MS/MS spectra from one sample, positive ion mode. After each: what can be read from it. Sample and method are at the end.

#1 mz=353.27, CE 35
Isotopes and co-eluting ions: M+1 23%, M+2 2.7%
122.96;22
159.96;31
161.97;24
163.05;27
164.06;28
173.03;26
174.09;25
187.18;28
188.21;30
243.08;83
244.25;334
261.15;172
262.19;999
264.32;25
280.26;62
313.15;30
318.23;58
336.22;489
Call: Tentative composition C21H37O4+. This spectrum alone may not be enough to confirm it. Eluted at 80.7 min.

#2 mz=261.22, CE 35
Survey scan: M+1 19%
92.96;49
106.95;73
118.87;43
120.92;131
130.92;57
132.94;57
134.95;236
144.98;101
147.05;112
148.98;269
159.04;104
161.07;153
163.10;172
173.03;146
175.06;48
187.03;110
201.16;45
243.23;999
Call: Tentative composition C18H29O+. This spectrum alone may not be enough to confirm it. Eluted at 82.0 min.

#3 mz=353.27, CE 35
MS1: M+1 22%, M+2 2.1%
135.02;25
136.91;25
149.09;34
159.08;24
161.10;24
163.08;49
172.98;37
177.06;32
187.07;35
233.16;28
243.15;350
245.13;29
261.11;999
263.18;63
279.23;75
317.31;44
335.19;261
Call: Tentative composition C21H37O4+. This spectrum alone may not be enough to confirm it. Eluted at 81.7 min.

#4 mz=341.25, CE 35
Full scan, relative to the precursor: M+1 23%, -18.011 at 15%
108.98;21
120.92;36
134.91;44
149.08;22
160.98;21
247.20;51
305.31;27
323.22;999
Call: Tentative composition C23H33O2+. This spectrum alone may not be enough to confirm it. Eluted at 81.4 min.

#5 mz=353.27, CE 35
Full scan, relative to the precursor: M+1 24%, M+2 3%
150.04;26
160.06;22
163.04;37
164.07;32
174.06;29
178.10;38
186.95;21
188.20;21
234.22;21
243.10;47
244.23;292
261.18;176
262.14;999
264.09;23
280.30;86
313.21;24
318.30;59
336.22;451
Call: Tentative composition C21H37O4+. This spectrum alone may not be enough to confirm it. Eluted at 80.7 min.

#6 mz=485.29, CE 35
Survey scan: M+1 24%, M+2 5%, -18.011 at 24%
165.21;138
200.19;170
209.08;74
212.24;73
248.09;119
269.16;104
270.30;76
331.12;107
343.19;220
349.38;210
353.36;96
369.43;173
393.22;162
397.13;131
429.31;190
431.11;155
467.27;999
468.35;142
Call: Tentative composition C22H46O9P+. This spectrum alone may not be enough to confirm it. Eluted at 81.7 min.

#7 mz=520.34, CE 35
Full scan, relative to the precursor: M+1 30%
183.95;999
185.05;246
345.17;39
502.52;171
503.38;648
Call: Tentative composition C26H51NO7P+. This spectrum alone may not be enough to confirm it. Eluted at 81.9 min.

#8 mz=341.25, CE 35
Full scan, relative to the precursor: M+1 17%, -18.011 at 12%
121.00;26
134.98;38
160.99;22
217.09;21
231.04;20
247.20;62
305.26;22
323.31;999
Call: Tentative composition C23H33O2+. This spectrum alone may not be enough to confirm it. Eluted at 81.3 min.

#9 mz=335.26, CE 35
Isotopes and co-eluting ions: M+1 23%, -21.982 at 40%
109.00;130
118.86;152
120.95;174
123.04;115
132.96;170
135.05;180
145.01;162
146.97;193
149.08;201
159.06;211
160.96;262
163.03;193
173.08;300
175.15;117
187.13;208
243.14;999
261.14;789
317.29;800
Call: Tentative composition C21H35O3+. This spectrum alone may not be enough to confirm it. Eluted at 81.0 min.

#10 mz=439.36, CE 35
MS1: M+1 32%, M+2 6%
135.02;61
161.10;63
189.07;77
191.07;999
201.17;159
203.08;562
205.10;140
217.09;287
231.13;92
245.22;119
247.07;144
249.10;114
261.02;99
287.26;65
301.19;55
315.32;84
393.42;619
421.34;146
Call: Tentative composition C30H47O2+. This spectrum alone may not be enough to confirm it. Eluted at 80.6 min.

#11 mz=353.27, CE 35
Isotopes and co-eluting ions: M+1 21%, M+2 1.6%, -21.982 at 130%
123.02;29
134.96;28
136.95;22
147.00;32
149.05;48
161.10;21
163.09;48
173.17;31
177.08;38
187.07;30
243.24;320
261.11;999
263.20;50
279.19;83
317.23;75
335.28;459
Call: Tentative composition C21H37O4+. This spectrum alone may not be enough to confirm it. Eluted at 81.2 min.

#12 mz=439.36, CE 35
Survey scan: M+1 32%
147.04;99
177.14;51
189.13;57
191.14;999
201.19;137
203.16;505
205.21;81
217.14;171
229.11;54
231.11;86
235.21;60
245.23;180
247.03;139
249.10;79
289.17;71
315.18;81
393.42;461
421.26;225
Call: Tentative composition C30H47O2+. This spectrum alone may not be enough to confirm it. Eluted at 81.5 min.

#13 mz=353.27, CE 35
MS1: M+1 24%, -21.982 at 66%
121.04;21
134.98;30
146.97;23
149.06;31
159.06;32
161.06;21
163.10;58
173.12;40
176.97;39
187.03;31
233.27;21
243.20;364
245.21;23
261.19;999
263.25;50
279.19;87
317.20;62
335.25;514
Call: Tentative composition C21H37O4+. This spectrum alone may not be enough to confirm it. Eluted at 81.1 min.

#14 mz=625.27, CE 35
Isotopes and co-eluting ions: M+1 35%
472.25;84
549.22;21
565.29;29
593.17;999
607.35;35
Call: Tentative composition C35H37N4O7+. This spectrum alone may not be enough to confirm it. Eluted at 81.5 min.

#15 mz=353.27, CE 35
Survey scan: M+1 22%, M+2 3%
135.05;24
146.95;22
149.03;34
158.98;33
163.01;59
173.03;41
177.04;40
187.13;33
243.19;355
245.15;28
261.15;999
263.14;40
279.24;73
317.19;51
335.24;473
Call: Tentative composition C21H37O4+. This spectrum alone may not be enough to confirm it. Eluted at 80.6 min.

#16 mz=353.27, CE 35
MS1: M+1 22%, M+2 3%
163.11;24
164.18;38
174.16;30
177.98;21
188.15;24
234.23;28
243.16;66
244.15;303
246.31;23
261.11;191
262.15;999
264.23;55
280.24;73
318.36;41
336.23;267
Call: Tentative composition C21H37O4+. This spectrum alone may not be enough to confirm it. Eluted at 82.0 min.

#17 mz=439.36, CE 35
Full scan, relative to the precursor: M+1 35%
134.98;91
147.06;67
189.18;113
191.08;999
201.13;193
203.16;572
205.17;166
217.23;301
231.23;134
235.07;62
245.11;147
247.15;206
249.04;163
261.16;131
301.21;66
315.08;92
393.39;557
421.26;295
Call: Tentative composition C30H47O2+. This spectrum alone may not be enough to confirm it. Eluted at 81.5 min.

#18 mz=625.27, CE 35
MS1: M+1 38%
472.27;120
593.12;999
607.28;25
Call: Tentative composition C35H37N4O7+. This spectrum alone may not be enough to confirm it. Eluted at 81.6 min.

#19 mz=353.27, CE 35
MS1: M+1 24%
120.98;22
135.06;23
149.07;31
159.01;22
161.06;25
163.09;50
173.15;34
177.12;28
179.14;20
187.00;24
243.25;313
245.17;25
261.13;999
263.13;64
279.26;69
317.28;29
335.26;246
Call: Tentative composition C21H37O4+. This spectrum alone may not be enough to confirm it. Eluted at 81.8 min.

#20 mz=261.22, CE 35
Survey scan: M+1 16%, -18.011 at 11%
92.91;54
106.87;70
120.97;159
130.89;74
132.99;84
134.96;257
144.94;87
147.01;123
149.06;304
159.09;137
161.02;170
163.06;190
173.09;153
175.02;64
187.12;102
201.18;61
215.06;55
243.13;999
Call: Tentative composition C18H29O+. This spectrum alone may not be enough to confirm it. Eluted at 81.0 min.

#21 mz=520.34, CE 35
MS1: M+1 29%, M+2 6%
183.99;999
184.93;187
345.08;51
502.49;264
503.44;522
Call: Tentative composition C26H51NO7P+. This spectrum alone may not be enough to confirm it. Eluted at 81.9 min.

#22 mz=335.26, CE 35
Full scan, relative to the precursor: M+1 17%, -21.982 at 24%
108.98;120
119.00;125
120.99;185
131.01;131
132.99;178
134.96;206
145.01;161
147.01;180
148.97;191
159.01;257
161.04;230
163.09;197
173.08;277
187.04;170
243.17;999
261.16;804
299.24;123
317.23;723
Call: Tentative composition C21H35O3+. This spectrum alone may not be enough to confirm it. Eluted at 81.0 min.

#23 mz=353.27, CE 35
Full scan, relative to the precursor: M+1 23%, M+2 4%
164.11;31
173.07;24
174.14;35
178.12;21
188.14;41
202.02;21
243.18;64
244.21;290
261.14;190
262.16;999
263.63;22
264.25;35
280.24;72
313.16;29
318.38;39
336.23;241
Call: Tentative composition C21H37O4+. This spectrum alone may not be enough to confirm it. Eluted at 81.9 min.

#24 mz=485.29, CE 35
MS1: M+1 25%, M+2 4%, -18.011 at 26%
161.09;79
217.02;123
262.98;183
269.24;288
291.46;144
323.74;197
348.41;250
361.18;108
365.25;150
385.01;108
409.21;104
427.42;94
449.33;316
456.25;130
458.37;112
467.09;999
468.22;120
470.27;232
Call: Tentative composition C27H42NaO6+. This spectrum alone may not be enough to confirm it. Eluted at 81.2 min.

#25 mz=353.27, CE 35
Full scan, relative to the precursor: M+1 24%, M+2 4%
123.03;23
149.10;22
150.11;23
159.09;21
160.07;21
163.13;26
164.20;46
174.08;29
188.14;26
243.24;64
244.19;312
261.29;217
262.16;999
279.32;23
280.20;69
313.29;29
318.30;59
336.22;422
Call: Tentative composition C21H37O4+. This spectrum alone may not be enough to confirm it. Eluted at 80.8 min.

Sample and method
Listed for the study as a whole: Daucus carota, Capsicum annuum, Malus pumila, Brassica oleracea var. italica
Instrument: LTQ-FT (Thermo Fisher Scientific)
Sample: tissue: shoot; isolate: KDRI2022_SE62_KP013; organism: Spinacia oleracea
Study: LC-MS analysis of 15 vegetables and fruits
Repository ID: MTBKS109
